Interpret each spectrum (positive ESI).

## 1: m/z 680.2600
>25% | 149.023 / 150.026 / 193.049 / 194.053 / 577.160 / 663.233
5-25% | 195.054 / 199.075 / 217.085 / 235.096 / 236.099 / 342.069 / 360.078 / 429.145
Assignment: Ion formula probably C36H40NO12+. The selected precursor is its M+2 isotope peak. RT 850 s.

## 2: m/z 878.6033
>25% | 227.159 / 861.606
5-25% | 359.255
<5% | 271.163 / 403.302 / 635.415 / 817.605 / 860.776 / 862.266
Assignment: The ion is C42H88NO17+. This scan alone may not settle the call. RT 811 s.

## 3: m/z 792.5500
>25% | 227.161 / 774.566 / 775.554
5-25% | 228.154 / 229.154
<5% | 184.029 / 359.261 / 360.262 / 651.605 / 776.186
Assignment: Ion formula probably C45H79NO8P+. This scan alone may not settle the call. RT 834 s.

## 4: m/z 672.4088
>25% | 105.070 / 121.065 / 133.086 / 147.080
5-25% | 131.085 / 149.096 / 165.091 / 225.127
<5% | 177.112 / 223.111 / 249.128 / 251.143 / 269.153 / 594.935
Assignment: Likely formula C38H54O9 ([M+NH4]+, ion C38H58NO9+). RT 796 s.
Peak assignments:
105.070 C8H9+
121.065 C8H9O+
131.085 C10H11+
147.080 C10H11O+
149.096 C10H13O+
165.091 C10H13O2+
225.127 C16H17O+
249.128 C18H17O+
Structure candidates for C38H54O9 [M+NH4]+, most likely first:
CC(OCCOCCOCCOCCOCCOCCOCCOCCOc1ccc(C(C)c2ccccc2)cc1)c1ccccc1 (in silico) 0.15
not listed 0.85

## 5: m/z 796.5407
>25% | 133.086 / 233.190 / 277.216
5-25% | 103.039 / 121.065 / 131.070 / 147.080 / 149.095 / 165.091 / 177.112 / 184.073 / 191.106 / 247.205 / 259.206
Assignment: Likely formula C40H74O14 ([M+NH4]+, ion C40H78NO14+). RT 777 s.
Peak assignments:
103.039 C4H7O3+
121.065 C8H9O+
131.070 C6H11O3+
133.086 C6H13O3+
147.080 C10H11O+
149.095 C10H13O+
165.091 C10H13O2+
177.112 C8H17O4+
184.073 C9H12O4+•
191.106 C12H15O2+
233.190 C16H25O+
247.205 C17H27O+
259.206 C18H27O+
277.216 C18H29O2+
Structure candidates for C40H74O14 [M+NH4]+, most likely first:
Triton X-100.13, CC(C)(C)CC(C)(C)c1ccc(OCCOCCOCCOCCOCCOCCOCCOCCOCCOCCOCCOCCOCCO)cc1 0.46
CCCCCCCCc1ccc(OCCOCCOCCOCCOCCOCCOCCOCCOCCOCCOCCOCCOCCO)cc1 0.13
not listed 0.41

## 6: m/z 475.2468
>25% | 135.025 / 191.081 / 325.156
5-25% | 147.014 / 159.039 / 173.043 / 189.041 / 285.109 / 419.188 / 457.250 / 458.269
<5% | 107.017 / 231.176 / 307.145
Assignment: Ion formula probably C30H35O5+. This ion alone may not settle the call. Some main peaks are unassigned, so the spectrum may be mixed. RT 795 s.

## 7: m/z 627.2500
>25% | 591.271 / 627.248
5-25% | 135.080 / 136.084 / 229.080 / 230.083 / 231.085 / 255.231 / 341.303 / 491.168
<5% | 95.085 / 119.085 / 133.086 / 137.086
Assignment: Small ions: 135.080 C9H11O+, 133.086 C6H13O3+, 95.085 C7H11+. RT 808 s.

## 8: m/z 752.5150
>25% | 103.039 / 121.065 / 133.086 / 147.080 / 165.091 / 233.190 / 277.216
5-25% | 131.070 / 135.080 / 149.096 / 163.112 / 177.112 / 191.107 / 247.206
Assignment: [M+NH4]+ of C38H70O13; a weak lead is CC(C)(C)CC(C)(C)c1ccc(OCCOCCOCCOCCOCCOCCOCCOCCOCCOCCOCCOCCO)cc1 or something close to it. RT 781 s.
Peak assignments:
103.039 C4H7O3+
121.065 C8H9O+
131.070 C6H11O3+
133.086 C6H13O3+
135.080 C9H11O+
147.080 C10H11O+
149.096 C10H13O+
163.112 C11H15O+
165.091 C10H13O2+
177.112 C8H17O4+
191.107 C12H15O2+
233.190 C16H25O+
247.206 C17H27O+
277.216 C18H29O2+
Structure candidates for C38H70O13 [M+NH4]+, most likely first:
CC(C)(C)CC(C)(C)c1ccc(OCCOCCOCCOCCOCCOCCOCCOCCOCCOCCOCCOCCO)cc1 0.42
CCCCCCCCc1ccc(OCCOCCOCCOCCOCCOCCOCCOCCOCCOCCOCCOCCO)cc1 0.17
not listed 0.41

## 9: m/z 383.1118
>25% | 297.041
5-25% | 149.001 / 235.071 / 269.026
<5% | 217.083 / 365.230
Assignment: No annotation. RT 822 s.

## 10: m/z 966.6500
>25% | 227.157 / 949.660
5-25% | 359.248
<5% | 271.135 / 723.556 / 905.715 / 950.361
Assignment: The ion is C46H96NO19+. This scan alone may not settle the call. RT 802 s.

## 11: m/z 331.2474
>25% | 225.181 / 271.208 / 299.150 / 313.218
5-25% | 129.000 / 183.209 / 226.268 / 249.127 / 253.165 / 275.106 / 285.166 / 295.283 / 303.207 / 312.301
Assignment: Ion formula probably C18H35O5+. This scan alone may not settle the call. Some main peaks are unassigned, so the spectrum may be mixed. RT 845 s.

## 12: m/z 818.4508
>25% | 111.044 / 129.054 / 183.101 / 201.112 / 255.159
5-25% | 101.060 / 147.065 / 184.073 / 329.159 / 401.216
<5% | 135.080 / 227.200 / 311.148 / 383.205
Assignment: Likely formula C40H64O16 ([M+NH4]+, ion C40H68NO16+). RT 808 s.
Peak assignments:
101.060 C5H9O2+
111.044 C6H7O2+
129.054 C6H9O3+
147.065 C6H11O4+
183.101 C10H15O3+
184.073 C9H12O4+•
201.112 C10H17O4+
227.200 C14H27O2+
255.159 C14H23O4+
329.159 C16H25O7+
401.216 C20H33O8+
Structure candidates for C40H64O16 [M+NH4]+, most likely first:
O=C1CCCCC(=O)OCCCCOC(=O)CCCCC(=O)OCCCCOC(=O)CCCCC(=O)OCCCCOC(=O)CCCCC(=O)OCCCCO1 0.36
not listed 0.64

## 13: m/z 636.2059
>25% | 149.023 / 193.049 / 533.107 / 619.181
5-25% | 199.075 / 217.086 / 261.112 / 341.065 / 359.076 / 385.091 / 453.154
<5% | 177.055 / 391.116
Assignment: Likely formula C33H30O12 ([M+NH4]+, ion C33H34NO12+). RT 780 s.
Peak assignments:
149.023 C8H5O3+
193.049 C10H9O4+
199.075 C13H11O2+
217.086 C13H13O3+
261.112 C15H17O4+
341.065 C18H13O7+
359.076 C18H15O8+
385.091 C20H17O8+
453.154 C25H25O8+
533.107 C28H21O11+
619.181 C33H31O12+ (NH3 lost)

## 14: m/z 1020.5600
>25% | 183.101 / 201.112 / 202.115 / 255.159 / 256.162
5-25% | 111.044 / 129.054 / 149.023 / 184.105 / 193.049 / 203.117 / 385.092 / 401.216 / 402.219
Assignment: Ion formula probably C50H84NO20+. The selected precursor is its M+2 isotope peak. RT 815 s.

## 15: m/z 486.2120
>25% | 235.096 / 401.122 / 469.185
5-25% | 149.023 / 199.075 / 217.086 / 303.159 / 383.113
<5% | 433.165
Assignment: Ion formula probably C26H32NO8+. RT 819 s.
Peak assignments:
149.023 C8H5O3+
199.075 C13H11O2+
217.086 C13H13O3+
235.096 C13H15O4+
303.159 C18H23O4+
383.113 C21H19O7+
401.122 C21H21O8+ (C5H11N lost)
469.185 C26H29O8+ (NH3 lost)

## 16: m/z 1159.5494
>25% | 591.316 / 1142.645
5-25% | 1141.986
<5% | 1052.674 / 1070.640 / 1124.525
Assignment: Ion formula probably C72H80NaO12+. This ion alone may not settle the call. Some main peaks are unassigned, so the spectrum may be mixed. RT 786 s.

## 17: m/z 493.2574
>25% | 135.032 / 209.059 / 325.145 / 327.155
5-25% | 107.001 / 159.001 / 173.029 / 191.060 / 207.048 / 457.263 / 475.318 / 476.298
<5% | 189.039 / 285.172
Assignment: The ion is C30H37O6+. This scan alone may not settle the call. Some main peaks are unassigned, so the spectrum may be mixed. RT 849 s.

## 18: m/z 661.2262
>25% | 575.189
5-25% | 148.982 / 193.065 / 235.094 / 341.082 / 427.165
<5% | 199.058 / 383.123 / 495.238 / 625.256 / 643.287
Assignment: Ion formula probably C36H37O12+. This scan alone may not settle the call. RT 848 s.
Peak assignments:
193.065 C14H9O+
341.082 C22H13O4+
575.189 C32H31O10+ (C4H6O2 lost)
Structure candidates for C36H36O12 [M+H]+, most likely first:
CC1(C)COC(=O)c2ccccc2C(=O)OCCOC(=O)c2ccccc2C(=O)OCC(C)(C)COC(=O)c2ccccc2C(=O)OC1 (in silico) 0.10
not listed 0.90

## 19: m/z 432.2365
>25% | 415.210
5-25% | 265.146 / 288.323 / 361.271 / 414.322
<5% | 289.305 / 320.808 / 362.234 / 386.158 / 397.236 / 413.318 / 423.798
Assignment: Neutral losses: NH3 to 415.210. RT 792 s.

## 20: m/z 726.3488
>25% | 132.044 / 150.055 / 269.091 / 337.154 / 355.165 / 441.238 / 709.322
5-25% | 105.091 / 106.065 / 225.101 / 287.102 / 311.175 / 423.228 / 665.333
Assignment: Ion formula probably C40H48N5O8+. RT 812 s.
Peak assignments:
105.091 C5H13O2+
106.065 C7H8N+
132.044 C8H6NO+
150.055 C8H8NO2+
225.101 C14H13N2O+
269.091 C15H13N2O3+
287.102 C15H15N2O4+
311.175 C19H23N2O2+
337.154 C20H21N2O3+
355.165 C20H23N2O4+
423.228 C25H31N2O4+
441.238 C25H33N2O5+
665.333 C39H45N4O6+ (CH3NO2 lost)
709.322 C40H45N4O8+ (NH3 lost)

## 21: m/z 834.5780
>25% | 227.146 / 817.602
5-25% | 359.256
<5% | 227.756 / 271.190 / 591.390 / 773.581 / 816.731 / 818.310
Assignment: Ion formula probably C40H84NO16+. This scan alone may not settle the call. Some main peaks are unassigned, so the spectrum may be mixed. RT 821 s.

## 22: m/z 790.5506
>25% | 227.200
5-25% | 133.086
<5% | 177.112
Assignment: [M+NH4]+ of C38H76O15; probably CCCCCCCCCCCC(=O)OCCOCCOCCOCCOCCOCCOCCOCCOCCOCCOCCOCCOCCO or a near isomer. Likely class: Fatty Acyls. RT 827 s.
Peak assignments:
133.086 C6H13O3+
227.200 C14H27O2+
Structure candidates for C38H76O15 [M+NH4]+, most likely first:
CCCCCCCCCCCC(=O)OCCOCCOCCOCCOCCOCCOCCOCCOCCOCCOCCOCCOCCO 0.72
not listed 0.28

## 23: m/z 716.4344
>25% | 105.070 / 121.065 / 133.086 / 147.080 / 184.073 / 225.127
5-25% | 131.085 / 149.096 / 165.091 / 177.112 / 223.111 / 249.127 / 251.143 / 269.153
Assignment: Formula candidates: C40H62NO10+ (98% of fragment height); C33H67NO13P+ (100% of fragment height). If C40H62NO10+: fragments: 269.153 C18H21O2+, 251.143 C18H19O+, 249.127 C18H17O+, 225.127 C16H17O+, 223.111 C16H15O+, 165.091 C10H13O2+, 149.096 C10H13O+, 147.080 C10H11O+, 131.085 C10H11+, 121.065 C8H9O+, 105.070 C8H9+. RT 782 s.

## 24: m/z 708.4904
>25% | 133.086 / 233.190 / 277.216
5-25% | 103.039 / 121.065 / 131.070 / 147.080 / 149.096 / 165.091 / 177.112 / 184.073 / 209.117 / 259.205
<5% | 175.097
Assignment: Likely formula C36H66O12 ([M+NH4]+, ion C36H70NO12+). RT 813 s.
Peak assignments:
103.039 C4H7O3+
121.065 C8H9O+
131.070 C6H11O3+
133.086 C6H13O3+
147.080 C10H11O+
149.096 C10H13O+
165.091 C10H13O2+
175.097 C8H15O4+
177.112 C8H17O4+
184.073 C9H12O4+•
209.117 C12H17O3+
233.190 C16H25O+
259.205 C18H27O+
277.216 C18H29O2+
Structure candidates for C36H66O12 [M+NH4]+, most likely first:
Octoxynol-11, CC(C)(C)CC(C)(C)c1ccc(OCCOCCOCCOCCOCCOCCOCCOCCOCCOCCOCCO)cc1 0.44
CCCCCCCCc1ccc(OCCOCCOCCOCCOCCOCCOCCOCCOCCOCCOCCO)cc1 0.20
not listed 0.36

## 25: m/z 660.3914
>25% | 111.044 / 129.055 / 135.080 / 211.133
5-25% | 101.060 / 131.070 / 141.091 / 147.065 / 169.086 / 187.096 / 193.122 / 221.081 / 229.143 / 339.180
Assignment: Formula candidates: C33H58NO12+ (100% of fragment height). Small ions: 147.065 C6H11O4+, 141.091 C8H13O2+, 135.080 C9H11O+, 131.070 C6H11O3+, 129.055 C6H9O3+, 111.044 C6H7O2+, 101.060 C5H9O2+. RT 773 s.

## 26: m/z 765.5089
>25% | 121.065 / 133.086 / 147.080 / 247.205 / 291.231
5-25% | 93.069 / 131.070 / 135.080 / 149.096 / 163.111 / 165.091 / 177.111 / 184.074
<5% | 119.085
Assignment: Ion formula probably C38H73N2O13+. RT 838 s.
Peak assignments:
93.069 C7H9+
119.085 C9H11+
121.065 C8H9O+
131.070 C6H11O3+
133.086 C6H13O3+
135.080 C9H11O+
147.080 C10H11O+
149.096 C10H13O+
163.111 C11H15O+
165.091 C10H13O2+
177.111 C8H17O4+
247.205 C17H27O+
291.231 C19H31O2+

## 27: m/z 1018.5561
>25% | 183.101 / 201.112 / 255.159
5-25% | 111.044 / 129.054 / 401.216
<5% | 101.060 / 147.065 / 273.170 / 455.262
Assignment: Likely formula C50H80O20 ([M+NH4]+, ion C50H84NO20+). RT 811 s.
Peak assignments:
111.044 C6H7O2+
129.054 C6H9O3+
147.065 C6H11O4+
183.101 C10H15O3+
201.112 C10H17O4+
255.159 C14H23O4+
401.216 C20H33O8+
455.262 C24H39O8+
Structure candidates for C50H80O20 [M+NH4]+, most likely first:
O=C1CCCCC(=O)OCCCCOC(=O)CCCCC(=O)OCCCCOC(=O)CCCCC(=O)OCCCCOC(=O)CCCCC(=O)OCCCCOC(=O)CCCCC(=O)OCCCCO1 0.13
not listed 0.87

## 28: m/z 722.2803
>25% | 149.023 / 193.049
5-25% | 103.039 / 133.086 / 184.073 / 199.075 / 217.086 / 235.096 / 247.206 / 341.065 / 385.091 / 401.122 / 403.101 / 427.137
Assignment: Formula candidates: C38H44NO13+ (100% of fragment height). Small ions: 133.086 C6H13O3+, 103.039 C4H7O3+. RT 843 s.

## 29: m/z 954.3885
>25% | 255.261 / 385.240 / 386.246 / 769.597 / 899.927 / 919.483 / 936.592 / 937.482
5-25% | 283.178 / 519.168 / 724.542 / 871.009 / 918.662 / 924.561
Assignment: Ion formula probably C52H60NO16+. This ion alone may not settle the call. Some main peaks are unassigned, so the spectrum may be mixed. RT 813 s.

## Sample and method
Organism: Homo sapiens
MS platform: LTQ Orbitrap Velos
Preparation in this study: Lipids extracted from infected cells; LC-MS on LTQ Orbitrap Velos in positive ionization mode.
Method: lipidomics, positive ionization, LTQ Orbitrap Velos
Time: 48 h post-infection
Material: cells
Strain: 2B4
Treatment: icSARS-CoV infection
Dose: MOI 5
Study: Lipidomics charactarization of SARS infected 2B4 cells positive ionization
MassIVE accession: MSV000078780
